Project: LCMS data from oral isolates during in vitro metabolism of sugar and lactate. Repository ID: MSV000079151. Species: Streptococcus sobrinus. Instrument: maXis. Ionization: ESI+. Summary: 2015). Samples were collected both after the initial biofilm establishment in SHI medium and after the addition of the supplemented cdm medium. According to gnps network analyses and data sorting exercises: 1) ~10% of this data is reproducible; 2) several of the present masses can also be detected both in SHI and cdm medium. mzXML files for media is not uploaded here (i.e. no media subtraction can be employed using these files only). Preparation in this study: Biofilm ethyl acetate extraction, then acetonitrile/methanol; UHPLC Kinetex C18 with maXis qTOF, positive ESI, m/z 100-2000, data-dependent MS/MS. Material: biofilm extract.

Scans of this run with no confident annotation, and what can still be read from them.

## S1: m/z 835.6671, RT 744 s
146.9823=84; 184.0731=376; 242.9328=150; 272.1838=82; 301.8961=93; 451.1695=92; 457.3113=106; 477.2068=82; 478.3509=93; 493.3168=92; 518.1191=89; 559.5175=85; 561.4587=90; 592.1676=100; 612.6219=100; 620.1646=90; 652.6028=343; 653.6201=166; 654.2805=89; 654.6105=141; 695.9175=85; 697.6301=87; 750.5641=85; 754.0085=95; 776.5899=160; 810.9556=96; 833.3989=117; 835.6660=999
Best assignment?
Tentative composition C49H92N2O6P+. This scan alone may not settle the call.

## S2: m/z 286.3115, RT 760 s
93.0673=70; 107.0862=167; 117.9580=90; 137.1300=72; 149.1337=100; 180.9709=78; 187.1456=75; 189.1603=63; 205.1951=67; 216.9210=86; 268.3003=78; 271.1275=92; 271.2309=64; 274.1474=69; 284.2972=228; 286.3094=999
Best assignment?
Tentative composition C18H40NO+.

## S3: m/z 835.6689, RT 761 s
104.1072=81 <C5H14NO+>; 146.9808=162; 172.1216=128; 184.0742=480; 217.1322=81; 219.0661=74; 226.9490=119; 264.2831=91; 327.1879=77; 415.1911=127; 441.1260=82; 447.3558=168; 450.2316=82; 523.4238=98; 566.4259=76; 590.1581=80; 652.5989=576; 653.6006=231; 654.6151=92; 655.6116=80; 776.5850=221 <C44H84NNaO6P+ loss of C3H9N>; 777.5986=129; 778.6093=113 <C44H86NNaO6P+ loss of C3H7N>; 793.1454=79; 831.5132=76; 832.6407=85; 833.6408=85; 835.6633=999 <C47H93N2NaO6P+ precursor>
Annotation?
Tentative composition C47H93N2NaO6P+.

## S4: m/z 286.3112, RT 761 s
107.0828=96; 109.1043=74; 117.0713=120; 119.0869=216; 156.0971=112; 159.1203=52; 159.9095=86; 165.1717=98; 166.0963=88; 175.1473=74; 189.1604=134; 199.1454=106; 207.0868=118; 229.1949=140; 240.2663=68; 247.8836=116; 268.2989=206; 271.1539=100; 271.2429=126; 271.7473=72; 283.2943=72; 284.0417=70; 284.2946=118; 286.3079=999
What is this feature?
Tentative composition C18H40NO+.

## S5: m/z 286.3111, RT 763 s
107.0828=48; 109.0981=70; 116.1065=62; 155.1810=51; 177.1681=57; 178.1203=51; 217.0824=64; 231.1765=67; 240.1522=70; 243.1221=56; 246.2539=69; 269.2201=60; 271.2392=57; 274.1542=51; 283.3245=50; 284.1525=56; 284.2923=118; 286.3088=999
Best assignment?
Tentative composition C18H40NO+. This scan alone may not settle the call.

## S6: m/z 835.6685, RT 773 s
146.9812=229; 184.0696=328; 206.0512=122; 378.3267=78; 412.2676=78; 430.9248=83; 476.3201=123; 477.3366=255; 478.3391=114; 479.3206=186; 481.3413=80; 522.5873=182; 524.6035=121; 543.4946=99; 612.6125=97; 620.1912=89; 622.5974=82; 630.6080=137; 652.5975=472; 653.5996=254; 654.6018=160; 767.4564=79; 776.5915=193 <C44H84NNaO6P+ loss of C3H9N>; 777.6028=183; 778.5828=103; 832.6831=94; 833.6579=101; 835.6620=999 <C47H93N2NaO6P+ precursor>
Identity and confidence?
Tentative composition C47H93N2NaO6P+.

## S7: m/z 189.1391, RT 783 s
108.9069=108; 134.0967=281 <C9H12N+ loss of C3H5N>; 135.1053=200; 149.1205=347; 159.0892=145; 160.1008=121; 174.1253=158; 189.1377=999 <C12H17N2+ precursor>
Identity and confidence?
Likely formula C12H16N2 ([M+H]+, ion C12H17N2+).

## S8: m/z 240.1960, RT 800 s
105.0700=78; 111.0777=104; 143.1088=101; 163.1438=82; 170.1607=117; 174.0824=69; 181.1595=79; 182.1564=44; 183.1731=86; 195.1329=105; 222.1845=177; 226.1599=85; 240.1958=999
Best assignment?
Tentative composition C14H26NO2+. This scan alone may not settle the call.

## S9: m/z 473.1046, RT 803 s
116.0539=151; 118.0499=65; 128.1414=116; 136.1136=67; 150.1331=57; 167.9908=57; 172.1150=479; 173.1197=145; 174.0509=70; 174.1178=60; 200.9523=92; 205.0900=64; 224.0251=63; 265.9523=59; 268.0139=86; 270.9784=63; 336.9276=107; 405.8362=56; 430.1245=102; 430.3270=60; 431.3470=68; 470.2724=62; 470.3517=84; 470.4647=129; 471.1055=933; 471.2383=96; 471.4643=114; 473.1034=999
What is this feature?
Low-mass fragments fit 136.1136 C9H14N+, 128.1414 C8H18N+. No confident formula. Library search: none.

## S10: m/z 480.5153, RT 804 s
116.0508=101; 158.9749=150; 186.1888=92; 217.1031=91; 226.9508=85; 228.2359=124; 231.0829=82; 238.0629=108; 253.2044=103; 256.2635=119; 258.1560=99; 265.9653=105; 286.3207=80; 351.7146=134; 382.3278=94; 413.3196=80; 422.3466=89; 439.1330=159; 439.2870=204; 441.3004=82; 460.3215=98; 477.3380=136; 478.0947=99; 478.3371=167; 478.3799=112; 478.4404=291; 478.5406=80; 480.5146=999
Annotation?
Tentative composition C32H66NO+. This scan alone may not settle the call.

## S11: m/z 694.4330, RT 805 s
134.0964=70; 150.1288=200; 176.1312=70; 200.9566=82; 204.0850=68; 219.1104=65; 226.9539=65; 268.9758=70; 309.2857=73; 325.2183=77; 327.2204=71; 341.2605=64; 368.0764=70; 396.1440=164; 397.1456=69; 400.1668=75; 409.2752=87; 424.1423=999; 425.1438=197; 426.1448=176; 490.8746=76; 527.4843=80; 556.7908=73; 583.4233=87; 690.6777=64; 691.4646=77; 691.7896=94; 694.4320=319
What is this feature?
Low-mass fragments fit 150.1288 C10H16N+. No confident formula. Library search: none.

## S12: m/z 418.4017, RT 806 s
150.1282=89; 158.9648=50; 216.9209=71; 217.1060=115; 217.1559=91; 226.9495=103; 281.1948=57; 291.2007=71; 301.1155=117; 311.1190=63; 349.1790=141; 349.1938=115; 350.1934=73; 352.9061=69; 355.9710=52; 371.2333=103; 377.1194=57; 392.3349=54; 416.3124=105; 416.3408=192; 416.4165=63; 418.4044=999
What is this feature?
Tentative composition C26H53NNaO+. This ion alone may not settle the call.

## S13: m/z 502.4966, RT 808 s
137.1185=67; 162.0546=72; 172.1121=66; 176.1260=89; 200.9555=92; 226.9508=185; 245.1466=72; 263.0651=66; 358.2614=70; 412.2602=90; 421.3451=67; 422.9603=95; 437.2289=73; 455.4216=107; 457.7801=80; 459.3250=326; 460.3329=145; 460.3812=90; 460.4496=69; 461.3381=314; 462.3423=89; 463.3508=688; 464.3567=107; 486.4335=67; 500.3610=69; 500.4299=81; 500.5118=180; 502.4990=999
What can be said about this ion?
Tentative composition C32H65NNaO+. This ion alone may not settle the call. Some main peaks are unassigned, so the spectrum may be mixed.

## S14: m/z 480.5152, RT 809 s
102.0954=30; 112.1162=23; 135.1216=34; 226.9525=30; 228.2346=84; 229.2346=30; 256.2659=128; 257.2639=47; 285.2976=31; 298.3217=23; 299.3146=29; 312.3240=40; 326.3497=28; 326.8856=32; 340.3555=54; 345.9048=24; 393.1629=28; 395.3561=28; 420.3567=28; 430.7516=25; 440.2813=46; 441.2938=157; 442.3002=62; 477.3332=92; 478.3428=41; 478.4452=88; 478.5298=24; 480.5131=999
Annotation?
Tentative composition C32H66NO+. This scan alone may not settle the call.

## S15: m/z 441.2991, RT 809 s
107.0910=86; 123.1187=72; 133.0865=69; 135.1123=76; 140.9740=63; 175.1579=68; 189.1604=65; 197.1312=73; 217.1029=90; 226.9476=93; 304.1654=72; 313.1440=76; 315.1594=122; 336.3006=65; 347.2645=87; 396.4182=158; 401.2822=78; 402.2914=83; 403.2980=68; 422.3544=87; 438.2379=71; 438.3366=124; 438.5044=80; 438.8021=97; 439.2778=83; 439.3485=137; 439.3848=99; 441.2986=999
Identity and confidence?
Tentative composition C26H42NaO4+. This ion alone may not settle the call.

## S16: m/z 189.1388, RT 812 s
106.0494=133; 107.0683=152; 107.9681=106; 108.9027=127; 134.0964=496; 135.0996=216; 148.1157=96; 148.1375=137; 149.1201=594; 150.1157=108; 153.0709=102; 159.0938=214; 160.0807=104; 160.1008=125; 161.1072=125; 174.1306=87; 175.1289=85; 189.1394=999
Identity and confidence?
Composition C12H17N2+; not identified further. This scan alone may not settle the call.

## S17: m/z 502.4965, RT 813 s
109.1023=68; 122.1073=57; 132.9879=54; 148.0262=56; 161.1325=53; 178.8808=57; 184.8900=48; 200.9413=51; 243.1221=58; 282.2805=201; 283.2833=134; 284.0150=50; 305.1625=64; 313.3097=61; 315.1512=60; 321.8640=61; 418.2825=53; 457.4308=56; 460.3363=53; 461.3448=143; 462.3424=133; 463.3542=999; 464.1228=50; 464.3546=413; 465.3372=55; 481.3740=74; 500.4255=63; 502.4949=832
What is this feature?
Tentative composition C32H65NNaO+. This ion alone may not settle the call. Some main peaks are unassigned, so the spectrum may be mixed.

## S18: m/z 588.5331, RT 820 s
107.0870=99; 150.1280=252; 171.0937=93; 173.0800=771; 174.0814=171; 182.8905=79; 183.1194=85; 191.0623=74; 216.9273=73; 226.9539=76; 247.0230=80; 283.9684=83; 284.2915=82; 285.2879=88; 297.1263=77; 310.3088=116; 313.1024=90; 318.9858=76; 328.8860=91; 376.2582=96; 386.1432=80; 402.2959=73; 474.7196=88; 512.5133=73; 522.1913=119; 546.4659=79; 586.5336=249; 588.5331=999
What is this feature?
Tentative composition C36H71NNaO3+. This ion alone may not settle the call.

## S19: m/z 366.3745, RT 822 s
88.0752=9; 102.0913=28 <C5H12NO+>; 116.1113=21; 123.0814=10; 130.1314=15; 131.1264=9; 135.1194=10; 140.1437=13; 144.1400=23; 158.1554=11; 160.9685=11; 177.1683=11; 180.1810=11; 199.9694=10; 200.1991=12; 242.2512=9; 245.1125=13; 249.1421=12; 282.2758=9; 284.2947=511 <C18H38NO+ loss of C6H10>; 284.9959=10; 285.2968=130; 286.3024=9; 296.2728=10; 305.1663=14; 318.2860=11; 364.1583=11; 366.3731=999 <C24H48NO+ precursor>
What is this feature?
Likely formula C24H47NO ([M+H]+, ion C24H48NO+). This scan alone may not settle the call.
